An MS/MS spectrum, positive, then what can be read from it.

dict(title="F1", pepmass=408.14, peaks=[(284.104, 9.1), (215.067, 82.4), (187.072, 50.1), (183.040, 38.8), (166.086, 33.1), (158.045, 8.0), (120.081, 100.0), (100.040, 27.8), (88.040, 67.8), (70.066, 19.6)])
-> Fragments with one fitting formula: 100.040 C4H6NO2+, 88.040 C3H6NO2+, 70.066 C4H8N+. Commonly read as 70.066 (proline immonium), though other structures fit. Formula: undetermined. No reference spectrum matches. tR 11.1 min.

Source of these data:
Species: Streptomyces coelicolor
Mass spectrometer: Diones UltiMate 3000
Preparation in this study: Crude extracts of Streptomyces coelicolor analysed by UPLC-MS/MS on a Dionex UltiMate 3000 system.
Dataset: Streptomyces data August 2019
